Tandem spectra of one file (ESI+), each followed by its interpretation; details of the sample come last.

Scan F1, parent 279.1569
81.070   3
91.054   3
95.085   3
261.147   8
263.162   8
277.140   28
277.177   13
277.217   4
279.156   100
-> C14H24NaO4+; most likely C14H24O4 as [M+Na]+. No structure assigned. Eluted at 6.7 min.

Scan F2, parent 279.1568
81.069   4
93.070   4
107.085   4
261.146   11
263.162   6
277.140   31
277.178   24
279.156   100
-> C14H24NaO4+; most likely C14H24O4 as [M+Na]+. No structure assigned. Eluted at 6.7 min.

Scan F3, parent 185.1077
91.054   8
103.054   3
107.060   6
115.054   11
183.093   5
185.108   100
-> C12H13N2+; most likely C12H12N2 as [M+H]+. No structure assigned. Eluted at 6.8 min.
Peak assignments: 185.108: C12H13N2+ precursor | 115.054: C9H7+ | 107.060: C6H7N2+ | 103.054: C8H7+ | 91.054: C7H7+

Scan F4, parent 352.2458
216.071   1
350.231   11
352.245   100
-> Composition C18H35NNaO4+; not identified further. This ion alone may not settle the call. Eluted at 6.9 min.

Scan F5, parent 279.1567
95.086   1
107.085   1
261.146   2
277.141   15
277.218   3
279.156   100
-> Composition C14H24NaO4+; not identified further. This scan alone may not settle the call. Eluted at 6.9 min.

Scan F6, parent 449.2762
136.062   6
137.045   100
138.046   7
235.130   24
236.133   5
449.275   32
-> Low-mass fragments fit 137.045 C5H5N4O+, 136.062 C5H6N5+. Eluted at 7.0 min.

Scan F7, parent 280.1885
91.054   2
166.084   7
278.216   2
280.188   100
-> C14H27NNaO3+; most likely C14H27NO3 as [M+Na]+. No structure assigned. Likely class: Carboxylic acids and derivatives. Eluted at 7.1 min.
Peak assignments: 280.188: C14H27NNaO3+ precursor | 166.084: C7H13NNaO2+ | 91.054: C7H7+
Candidates for C14H27NO3 [M+Na]+, with the chance of each: 0.48 N-Lauroylglycine, CCCCCCCCCCCC(=O)NCC(=O)O | 0.06 2-acetamidododecanoic acid, CCCCCCCCCCC(NC(C)=O)C(=O)O | 0.46 other

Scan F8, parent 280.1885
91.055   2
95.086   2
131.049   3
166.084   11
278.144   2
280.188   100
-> Composition C14H27NNaO3+; not identified further. This scan alone may not settle the call. Eluted at 7.1 min.
Peak assignments: 280.188: C14H27NNaO3+ precursor | 166.084: C7H13NNaO2+ | 95.086: C7H11+
Candidates for C14H27NO3 [M+Na]+, with the chance of each: 0.15 N-Lauroylglycine, CCCCCCCCCCCC(=O)NCC(=O)O | 0.85 other

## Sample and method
Instrument: impact II
Run type: blank
Method: positive mode, impact II
Dataset: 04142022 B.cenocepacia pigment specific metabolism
